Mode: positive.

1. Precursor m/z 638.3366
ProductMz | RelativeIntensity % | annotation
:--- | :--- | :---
621.3090 | 100 | C33H51O7P2+ loss of NH3
509.1841 | 45 | C25H35O7P2+ loss of C8H19N
565.2463 | 41 | C29H43O7P2+ loss of C4H11N
453.1216 | 16 | C21H27O7P2+ loss of C12H27N
638.3350 | 14 | C33H54NO7P2+ precursor
335.1770 | 13 | 
279.1144 | 11 | C15H20O3P+
223.0518 | 9 | C11H12O3P+
271.2054 | 8 | C19H27O+
622.3682 | 5 | 
397.0589 | 3 | 
215.1427 | 3 | 
619.3394 | 3 | 
433.1525 | 3 | 
Result: Ion formula probably C33H54NO7P2+. Confidence 0.59. Elutes at 280 s.
Possible structures for C33H50O7P2 [M+NH4]+ (probability): CC(C)(C)c1ccc(OP2OCC3(CO2)COP(=O)(Oc2ccc(C(C)(C)C)cc2C(C)(C)C)OC3)c(C(C)(C)C)c1, p=0.39 | none of these, p=0.61

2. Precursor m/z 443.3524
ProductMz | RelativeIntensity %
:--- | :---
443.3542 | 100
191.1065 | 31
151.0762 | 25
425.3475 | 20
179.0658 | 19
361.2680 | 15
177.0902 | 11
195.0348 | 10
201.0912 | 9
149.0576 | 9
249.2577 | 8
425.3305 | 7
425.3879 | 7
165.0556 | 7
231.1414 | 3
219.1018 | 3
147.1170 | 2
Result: Ion formula probably C29H47O3+. Elutes at 267 s.

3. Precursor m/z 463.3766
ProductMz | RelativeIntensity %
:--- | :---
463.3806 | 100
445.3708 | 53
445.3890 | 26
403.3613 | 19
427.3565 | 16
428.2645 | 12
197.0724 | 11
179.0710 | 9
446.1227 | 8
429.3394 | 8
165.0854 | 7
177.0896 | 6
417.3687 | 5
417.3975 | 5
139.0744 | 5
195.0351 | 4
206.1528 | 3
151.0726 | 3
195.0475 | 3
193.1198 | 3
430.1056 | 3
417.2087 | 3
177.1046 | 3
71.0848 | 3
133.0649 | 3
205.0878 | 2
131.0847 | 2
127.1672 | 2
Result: Ion formula C29H51O4+; adduct and structure open. This scan alone may not settle the call. Elutes at 269 s.

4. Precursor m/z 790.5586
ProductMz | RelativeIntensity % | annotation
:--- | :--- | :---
790.5589 | 100 | C42H81NO10P+ precursor
772.5522 | 32 | C42H79NO9P+ loss of H2O
184.0728 | 27 | C5H15NO4P+
756.5531 | 22 | 
754.5278 | 6 | 
772.5098 | 3 | 
755.5142 | 2 | 
534.3348 | 2 | 
754.5505 | 2 | 
773.5695 | 2 | 
737.5035 | 2 | 
730.2962 | 2 | 
354.1307 | 1 | C13H25NO8P+
605.5453 | 1 | 
788.0101 | 1 | 
744.5844 | 1 | 
Result: Ion formula probably C42H81NO10P+. Confidence 0.69. Elutes at 263 s.

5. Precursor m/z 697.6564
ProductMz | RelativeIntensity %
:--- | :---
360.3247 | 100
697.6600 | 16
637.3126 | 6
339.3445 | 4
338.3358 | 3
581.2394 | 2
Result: Ion formula probably C44H86N2NaO2+. This scan alone may not settle the call. Confidence 0.87. Elutes at 270 s.

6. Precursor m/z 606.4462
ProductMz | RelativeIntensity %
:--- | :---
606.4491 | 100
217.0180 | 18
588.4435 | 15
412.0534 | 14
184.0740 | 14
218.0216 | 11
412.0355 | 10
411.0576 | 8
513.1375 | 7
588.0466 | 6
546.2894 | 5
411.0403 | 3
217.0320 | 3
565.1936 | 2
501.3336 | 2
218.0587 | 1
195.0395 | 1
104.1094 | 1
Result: Ion formula C32H65NO7P+; adduct and structure open. This scan alone may not settle the call. Elutes at 258 s.

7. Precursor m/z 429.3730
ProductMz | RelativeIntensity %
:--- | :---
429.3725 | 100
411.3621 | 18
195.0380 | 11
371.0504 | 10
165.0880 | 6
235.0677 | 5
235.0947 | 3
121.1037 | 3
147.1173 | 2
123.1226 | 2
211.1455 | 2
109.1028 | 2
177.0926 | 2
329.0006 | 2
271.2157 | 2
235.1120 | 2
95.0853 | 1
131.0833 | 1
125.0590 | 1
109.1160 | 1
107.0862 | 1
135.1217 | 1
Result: Ion formula probably C29H49O2+. Elutes at 264 s.

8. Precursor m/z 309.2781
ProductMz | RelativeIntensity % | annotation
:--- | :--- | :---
309.2775 | 100 | C20H37O2+ precursor
263.2363 | 90 | C18H31O+ loss of C2H6O
245.2263 | 56 | C18H29+ loss of C2H8O2
175.1491 | 22 | 
163.1501 | 20 | 
97.1027 | 15 | 
81.0723 | 15 | 
147.1177 | 14 | C11H15+ loss of C9H22O2
95.0888 | 14 | 
161.1334 | 14 | C12H17+ loss of C8H20O2
149.1339 | 12 | 
135.1195 | 12 | 
133.1030 | 11 | 
189.1642 | 11 | 
221.2262 | 11 | C16H29+ loss of C4H8O2
83.0867 | 10 | 
55.0589 | 10 | 
69.0725 | 9 | 
109.1051 | 9 | 
119.0860 | 9 | C9H11+ loss of C11H26O2
105.0750 | 8 | 
67.0660 | 7 | 
121.1000 | 7 | 
107.0849 | 6 | C8H11+
167.1415 | 6 | 
123.1182 | 5 | 
153.1264 | 5 | 
227.2018 | 5 | C14H27O2+ loss of C6H10
Result: Ion C20H37O2+, likely [M+H]+ of C20H36O2; structure open. Likely class: Fatty Acyls. This scan alone may not settle the call. Confidence 0.91. Elutes at 274 s.

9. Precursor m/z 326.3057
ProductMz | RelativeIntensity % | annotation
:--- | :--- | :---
263.2369 | 100 | C18H31O+ loss of C2H9NO
309.2781 | 83 | C20H37O2+ loss of NH3
245.2259 | 70 | C18H29+ loss of C2H11NO2
326.3059 | 46 | C20H40NO2+ precursor
133.1023 | 15 | C10H13+ loss of C10H27NO2
147.1170 | 15 | C11H15+ loss of C9H25NO2
179.1801 | 14 | C13H23+ loss of C7H17NO2
161.1326 | 13 | C12H17+ loss of C8H23NO2
81.0728 | 13 | 
109.1014 | 12 | C8H13+
163.1506 | 12 | 
95.0864 | 11 | C7H11+
121.1019 | 11 | C9H13+
119.0857 | 11 | C9H11+
83.0882 | 10 | 
189.1634 | 10 | 
135.1184 | 9 | 
123.1181 | 9 | 
149.1333 | 9 | C11H17+ loss of C9H23NO2
69.0725 | 9 | 
97.1044 | 8 | 
185.1569 | 7 | 
55.0615 | 7 | 
227.2025 | 7 | 
137.1333 | 6 | C10H17+ loss of C10H23NO2
217.1946 | 6 | 
175.1482 | 6 | C13H19+ loss of C7H21NO2
93.0730 | 6 | 
Result: Ion C20H40NO2+, likely [M+NH4]+ of C20H36O2; structure open. Likely class: Fatty Acyls. Confidence 0.77. Elutes at 274 s.

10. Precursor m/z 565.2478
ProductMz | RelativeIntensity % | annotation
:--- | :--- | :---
565.2471 | 100 | C29H43O7P2+ precursor
509.1842 | 72 | C25H35O7P2+ loss of C4H8
453.1216 | 25 | C21H27O7P2+ loss of C8H16
223.0518 | 23 | C11H12O3P+
279.1141 | 15 | C15H20O3P+
335.1767 | 10 | 
271.2059 | 8 | C19H27O+
397.0608 | 6 | C17H19O7P2+ loss of C12H24
371.0540 | 6 | 
215.1436 | 5 | C15H19O+
297.1250 | 3 | C15H22O4P+
241.0607 | 3 | 
205.0408 | 2 | 
159.0806 | 2 | 
243.1743 | 2 | 
Result: Ion formula probably C29H43O7P2+. Confidence 0.58. Elutes at 282 s.

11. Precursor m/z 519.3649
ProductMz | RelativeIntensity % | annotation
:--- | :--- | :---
519.3659 | 100 | C29H52NaO6+ precursor
501.3562 | 35 | C29H50NaO5+ loss of H2O
459.2704 | 20 | 
177.0543 | 13 | C10H9O3+
347.2967 | 8 | C23H39O2+ loss of C6H13NaO4
59.0625 | 4 | 
377.2785 | 4 | 
458.3557 | 3 | 
459.3181 | 2 | 
501.4089 | 2 | 
193.0438 | 2 | 
391.2936 | 1 | 
Result: Ion formula probably C29H52NaO6+. Confidence 0.76. Elutes at 262 s.
Possible structures for C29H52O6 [M+Na]+ (probability): CCCCCCCCCCCCCCCCC(O)CC1CC(O)CC2(CC3OC(=O)CCC3O2)O1 (in silico), p=0.17 | none of these, p=0.83

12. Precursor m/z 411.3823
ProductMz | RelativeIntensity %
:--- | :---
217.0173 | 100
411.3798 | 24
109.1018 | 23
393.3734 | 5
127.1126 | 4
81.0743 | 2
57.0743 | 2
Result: Ion formula probably C26H51O3+. Some main peaks are unassigned, so the spectrum may be mixed. Elutes at 274 s.

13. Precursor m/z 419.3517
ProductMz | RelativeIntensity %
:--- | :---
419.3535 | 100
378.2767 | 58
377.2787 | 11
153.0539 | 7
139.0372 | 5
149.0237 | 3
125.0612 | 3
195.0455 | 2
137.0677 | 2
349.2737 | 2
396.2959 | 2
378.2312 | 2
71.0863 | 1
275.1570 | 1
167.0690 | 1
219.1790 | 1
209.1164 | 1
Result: Ion formula probably C27H47O3+. This scan alone may not settle the call. Elutes at 261 s.

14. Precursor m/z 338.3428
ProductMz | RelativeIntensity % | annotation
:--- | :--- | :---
338.3429 | 100 | C22H44NO+ precursor
321.3163 | 49 | C22H41O+ loss of NH3
303.3048 | 33 | C22H39+ loss of H2O + NH3
135.1170 | 12 | C10H15+
83.0878 | 11 | 
69.0732 | 11 | 
97.1026 | 10 | 
149.1328 | 9 | C11H17+ loss of C11H27NO
121.1017 | 9 | C9H13+
57.0743 | 8 | 
55.0588 | 6 | 
163.1480 | 6 | C12H19+ loss of C10H25NO
95.0871 | 6 | 
81.0718 | 6 | 
71.0884 | 6 | 
114.0923 | 5 | C6H12NO+
111.1175 | 5 | C8H15+
123.1175 | 5 | C9H15+
128.1080 | 5 | C7H14NO+
109.1024 | 5 | 
125.0968 | 4 | C8H13O+
100.0770 | 4 | 
282.2800 | 4 | C18H36NO+ loss of C4H8
142.1229 | 4 | C8H16NO+ loss of C14H28
240.2327 | 4 | C15H30NO+ loss of C7H14
111.0817 | 4 | 
139.1120 | 4 | C9H15O+ loss of C13H29N
107.0865 | 4 | C8H11+
Result: A weak lead: FA 22:1 amide, C22H43NO, [M+H]+. Confidence 0.51. Elutes at 266 s.

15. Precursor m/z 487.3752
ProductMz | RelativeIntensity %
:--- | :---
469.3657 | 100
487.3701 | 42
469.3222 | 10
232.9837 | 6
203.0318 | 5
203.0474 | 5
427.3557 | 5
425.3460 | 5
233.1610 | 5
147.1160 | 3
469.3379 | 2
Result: Ion formula probably C31H51O4+. This scan alone may not settle the call. Elutes at 275 s.

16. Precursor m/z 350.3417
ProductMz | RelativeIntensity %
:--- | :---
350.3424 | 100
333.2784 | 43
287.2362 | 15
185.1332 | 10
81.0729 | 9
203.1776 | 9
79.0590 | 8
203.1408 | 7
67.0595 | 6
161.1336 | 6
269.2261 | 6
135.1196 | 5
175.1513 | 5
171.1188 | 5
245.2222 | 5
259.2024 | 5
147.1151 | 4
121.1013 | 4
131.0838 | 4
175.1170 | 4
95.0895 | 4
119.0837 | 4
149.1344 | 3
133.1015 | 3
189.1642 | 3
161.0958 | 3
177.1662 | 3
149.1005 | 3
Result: Fragments with one fitting formula: 133.1015 C10H13+, 121.1013 C9H13+. Elutes at 261 s.

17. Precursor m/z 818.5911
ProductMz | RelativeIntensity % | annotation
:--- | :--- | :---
818.5881 | 100 | C44H85NO10P+ precursor
800.5785 | 17 | C44H83NO9P+ loss of H2O
184.0730 | 13 | C5H15NO4P+
633.5071 | 2 | C39H69O6+ loss of C5H16NO4P
758.5322 | 2 | C41H77NO9P+ loss of C3H8O
801.5692 | 1 | C44H82O10P+ loss of NH3
678.4573 | 1 | 
Result: Ion C44H85NO10P+, likely [M+H]+ of C44H84NO10P; structure open. Likely class: Glycerophospholipids. This scan alone may not settle the call. Confidence 0.74. Elutes at 258 s.

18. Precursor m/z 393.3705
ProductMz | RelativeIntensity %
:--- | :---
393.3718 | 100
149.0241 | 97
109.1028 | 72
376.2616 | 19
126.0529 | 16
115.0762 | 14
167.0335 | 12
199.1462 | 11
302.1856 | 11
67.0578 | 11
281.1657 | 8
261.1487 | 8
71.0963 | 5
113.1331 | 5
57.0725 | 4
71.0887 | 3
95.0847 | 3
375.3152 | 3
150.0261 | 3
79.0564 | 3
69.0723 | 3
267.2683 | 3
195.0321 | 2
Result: Fragments with one fitting formula: 115.0762 C6H11O2+, 113.1331 C8H17+. Elutes at 274 s.

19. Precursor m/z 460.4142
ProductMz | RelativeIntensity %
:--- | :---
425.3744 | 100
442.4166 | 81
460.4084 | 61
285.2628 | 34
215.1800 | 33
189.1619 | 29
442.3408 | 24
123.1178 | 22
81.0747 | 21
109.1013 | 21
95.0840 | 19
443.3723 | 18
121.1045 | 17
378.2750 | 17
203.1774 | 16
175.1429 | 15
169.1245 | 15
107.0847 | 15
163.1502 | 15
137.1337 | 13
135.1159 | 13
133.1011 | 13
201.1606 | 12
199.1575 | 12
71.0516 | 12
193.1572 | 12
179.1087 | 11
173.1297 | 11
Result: Fragments with one fitting formula: 133.1011 C10H13+, 123.1178 C9H15+, 109.1013 C8H13+. Elutes at 264 s.

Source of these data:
Study organism: Homo sapiens/Rattus norvegicus
Method: QTOF positive mode
Data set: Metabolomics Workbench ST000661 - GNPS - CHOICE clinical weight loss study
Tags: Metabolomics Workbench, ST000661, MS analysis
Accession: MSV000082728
